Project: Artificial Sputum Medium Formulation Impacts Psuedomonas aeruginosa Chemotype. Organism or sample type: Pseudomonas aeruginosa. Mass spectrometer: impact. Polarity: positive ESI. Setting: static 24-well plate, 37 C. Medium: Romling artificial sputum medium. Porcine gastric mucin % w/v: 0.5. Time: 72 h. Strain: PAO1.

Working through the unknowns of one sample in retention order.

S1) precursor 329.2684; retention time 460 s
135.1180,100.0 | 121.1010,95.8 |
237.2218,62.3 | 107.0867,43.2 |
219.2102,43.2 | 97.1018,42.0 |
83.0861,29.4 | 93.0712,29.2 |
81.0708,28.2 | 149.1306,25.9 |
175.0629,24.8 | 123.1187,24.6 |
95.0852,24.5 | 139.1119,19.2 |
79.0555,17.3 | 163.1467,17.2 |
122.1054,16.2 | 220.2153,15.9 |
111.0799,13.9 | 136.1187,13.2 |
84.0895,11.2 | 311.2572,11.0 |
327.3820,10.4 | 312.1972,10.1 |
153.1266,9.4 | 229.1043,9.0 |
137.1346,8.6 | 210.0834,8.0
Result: Ion formula probably C19H37O4+. The call may need more than this one scan.

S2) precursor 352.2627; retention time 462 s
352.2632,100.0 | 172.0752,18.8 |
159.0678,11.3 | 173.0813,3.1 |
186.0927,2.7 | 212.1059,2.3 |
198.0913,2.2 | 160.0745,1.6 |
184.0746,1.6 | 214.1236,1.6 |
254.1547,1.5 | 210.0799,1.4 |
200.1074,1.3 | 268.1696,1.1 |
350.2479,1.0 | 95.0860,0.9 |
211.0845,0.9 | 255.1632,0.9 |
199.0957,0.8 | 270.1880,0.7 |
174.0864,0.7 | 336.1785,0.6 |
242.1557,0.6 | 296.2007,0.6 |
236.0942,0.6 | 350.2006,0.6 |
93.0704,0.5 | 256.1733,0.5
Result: [M+H]+ of C24H33NO; a weak lead is 2-pentadeca-6,9-dienyl-1H-quinolin-4-one, CCCCCC=CCC=CCCCCCc1cc(=O)c2ccccc2[nH]1 or something close to it. Class: Quinolines and derivatives. Estimated probability 0.57.
Ranked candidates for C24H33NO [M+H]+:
2-pentadeca-6,9-dienyl-1H-quinolin-4-one, CCCCCC=CCC=CCCCCCc1cc(=O)c2ccccc2[nH]1, p=0.57
other, p=0.43
Peak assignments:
m/z 352.2632 C24H34NO+ precursor
m/z 268.1696 C18H22NO+ (loss of C6H12)
m/z 254.1547 C17H20NO+ (loss of C7H14)
m/z 212.1059 C14H14NO+
m/z 200.1074 C13H14NO+
m/z 198.0913 C13H12NO+
m/z 184.0746 C12H10NO+
m/z 172.0752 C11H10NO+
m/z 160.0745 C10H10NO+
m/z 159.0678 C10H9NO+•
m/z 95.0860 C7H11+

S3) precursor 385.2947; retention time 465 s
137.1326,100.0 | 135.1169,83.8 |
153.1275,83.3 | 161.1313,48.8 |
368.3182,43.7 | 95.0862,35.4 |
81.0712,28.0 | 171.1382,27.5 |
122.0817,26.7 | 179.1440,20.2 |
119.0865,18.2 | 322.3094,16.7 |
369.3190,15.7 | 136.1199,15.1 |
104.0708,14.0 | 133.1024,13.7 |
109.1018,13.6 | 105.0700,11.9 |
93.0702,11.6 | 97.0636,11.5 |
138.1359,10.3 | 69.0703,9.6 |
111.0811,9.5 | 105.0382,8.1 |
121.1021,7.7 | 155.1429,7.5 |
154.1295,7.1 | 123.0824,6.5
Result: Ion formula probably C22H41O5+. This scan alone may not settle the call. Estimated probability 0.71.
Peak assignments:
m/z 171.1382 C10H19O2+
m/z 161.1313 C12H17+
m/z 155.1429 C10H19O+
m/z 153.1275 C10H17O+
m/z 137.1326 C10H17+
m/z 135.1169 C10H15+
m/z 111.0811 C7H11O+
m/z 109.1018 C8H13+
m/z 105.0700 C8H9+
m/z 95.0862 C7H11+
m/z 93.0702 C7H9+
m/z 69.0703 C5H9+

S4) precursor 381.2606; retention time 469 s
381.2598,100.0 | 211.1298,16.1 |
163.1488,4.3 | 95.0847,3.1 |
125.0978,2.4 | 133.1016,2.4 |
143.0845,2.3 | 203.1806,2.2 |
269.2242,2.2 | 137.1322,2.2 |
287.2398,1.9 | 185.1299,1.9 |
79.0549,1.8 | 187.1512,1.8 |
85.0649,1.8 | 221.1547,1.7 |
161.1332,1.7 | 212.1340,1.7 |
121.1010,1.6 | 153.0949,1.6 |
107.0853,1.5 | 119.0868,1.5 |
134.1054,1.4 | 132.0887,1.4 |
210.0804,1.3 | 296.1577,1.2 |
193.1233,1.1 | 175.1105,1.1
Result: Ion formula probably C20H38NaO5+. This scan alone may not settle the call. Estimated probability 0.81.
Peak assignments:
m/z 381.2598 C20H38NaO5+ precursor
m/z 211.1298 C10H20NaO3+
m/z 175.1105 C12H15O+
m/z 163.1488 C12H19+
m/z 143.0845 C11H11+
m/z 137.1322 C10H17+
m/z 133.1016 C10H13+
m/z 121.1010 C9H13+
m/z 107.0853 C8H11+
m/z 95.0847 C7H11+
m/z 85.0649 C5H9O+
m/z 79.0549 C6H7+

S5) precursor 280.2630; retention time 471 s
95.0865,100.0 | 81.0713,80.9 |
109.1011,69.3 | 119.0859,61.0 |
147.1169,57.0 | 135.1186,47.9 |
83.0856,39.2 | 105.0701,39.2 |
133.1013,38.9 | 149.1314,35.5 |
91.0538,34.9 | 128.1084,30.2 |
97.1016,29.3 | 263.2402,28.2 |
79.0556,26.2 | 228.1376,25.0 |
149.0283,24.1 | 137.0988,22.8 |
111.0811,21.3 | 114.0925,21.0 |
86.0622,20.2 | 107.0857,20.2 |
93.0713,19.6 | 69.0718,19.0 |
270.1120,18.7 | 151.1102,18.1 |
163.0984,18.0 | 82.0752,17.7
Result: Ion formula probably C18H34NO+. This scan alone may not settle the call.

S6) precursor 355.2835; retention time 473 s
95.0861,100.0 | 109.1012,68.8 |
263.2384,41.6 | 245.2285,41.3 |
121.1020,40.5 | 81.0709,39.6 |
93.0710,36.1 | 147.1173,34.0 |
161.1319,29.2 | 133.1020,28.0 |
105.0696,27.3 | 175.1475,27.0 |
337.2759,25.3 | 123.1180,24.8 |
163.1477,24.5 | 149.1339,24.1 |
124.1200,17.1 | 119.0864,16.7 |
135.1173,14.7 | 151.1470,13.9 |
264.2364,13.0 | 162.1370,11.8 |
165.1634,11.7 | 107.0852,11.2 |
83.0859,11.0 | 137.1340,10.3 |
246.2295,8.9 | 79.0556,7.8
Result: C21H39O4+; most likely C21H38O4 as [M+H]+. No structure assigned. This scan alone may not settle the call. Estimated probability 0.85.
Peak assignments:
m/z 175.1475 C13H19+
m/z 165.1634 C12H21+
m/z 163.1477 C12H19+
m/z 161.1319 C12H17+
m/z 151.1470 C11H19+
m/z 147.1173 C11H15+
m/z 135.1173 C10H15+
m/z 109.1012 C8H13+
m/z 107.0852 C8H11+
m/z 105.0696 C8H9+
m/z 95.0861 C7H11+
m/z 83.0859 C6H11+

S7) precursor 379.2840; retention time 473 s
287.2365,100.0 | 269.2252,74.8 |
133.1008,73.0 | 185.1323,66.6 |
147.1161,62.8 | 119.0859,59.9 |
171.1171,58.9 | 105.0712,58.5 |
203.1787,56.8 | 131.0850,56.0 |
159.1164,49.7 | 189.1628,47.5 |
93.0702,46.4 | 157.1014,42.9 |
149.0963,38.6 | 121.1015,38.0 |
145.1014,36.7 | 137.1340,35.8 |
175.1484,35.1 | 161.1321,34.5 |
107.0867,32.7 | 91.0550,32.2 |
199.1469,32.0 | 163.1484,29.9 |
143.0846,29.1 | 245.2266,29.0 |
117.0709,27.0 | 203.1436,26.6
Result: C23H39O4+; most likely C23H38O4 as [M+H]+. No structure assigned. Class: Glycerolipids. Estimated probability 0.96.
Peak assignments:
m/z 287.2365 C20H31O+ (loss of C3H8O3)
m/z 269.2252 C20H29+
m/z 245.2266 C18H29+
m/z 203.1787 C15H23+
m/z 203.1436 C14H19O+
m/z 199.1469 C15H19+
m/z 189.1628 C14H21+
m/z 185.1323 C14H17+
m/z 175.1484 C13H19+
m/z 171.1171 C13H15+
m/z 163.1484 C12H19+
m/z 161.1321 C12H17+
m/z 159.1164 C12H15+
m/z 157.1014 C12H13+
m/z 149.0963 C10H13O+
m/z 147.1161 C11H15+
m/z 145.1014 C11H13+
m/z 143.0846 C11H11+
m/z 133.1008 C10H13+
m/z 131.0850 C10H11+
m/z 121.1015 C9H13+
m/z 119.0859 C9H11+
m/z 93.0702 C7H9+
m/z 91.0550 C7H7+

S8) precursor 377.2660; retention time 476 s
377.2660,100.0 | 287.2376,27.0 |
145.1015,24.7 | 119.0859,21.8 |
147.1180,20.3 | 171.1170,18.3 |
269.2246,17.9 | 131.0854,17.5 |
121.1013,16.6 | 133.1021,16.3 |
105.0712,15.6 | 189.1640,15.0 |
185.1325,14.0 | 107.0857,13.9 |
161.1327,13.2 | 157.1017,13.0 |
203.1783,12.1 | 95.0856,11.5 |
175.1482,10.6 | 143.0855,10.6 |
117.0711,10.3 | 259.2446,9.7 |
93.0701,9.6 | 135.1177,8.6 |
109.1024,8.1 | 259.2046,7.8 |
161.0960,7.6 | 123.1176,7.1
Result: Likely the lipid MG 18:2 (C21H38O4, [M+Na]+). Another ion of the same compound would help confirm this. Estimated probability 0.74.
Peak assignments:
m/z 377.2660 C21H38NaO4+ precursor
m/z 287.2376 C20H31O+ (loss of CH7NaO3)
m/z 259.2046 C18H27O+
m/z 203.1783 C15H23+
m/z 189.1640 C14H21+
m/z 185.1325 C14H17+
m/z 175.1482 C13H19+
m/z 171.1170 C13H15+
m/z 161.1327 C12H17+
m/z 161.0960 C11H13O+
m/z 157.1017 C12H13+
m/z 145.1015 C11H13+
m/z 143.0855 C11H11+
m/z 131.0854 C10H11+
m/z 121.1013 C9H13+
m/z 119.0859 C9H11+
m/z 107.0857 C8H11+
m/z 95.0856 C7H11+
m/z 93.0701 C7H9+
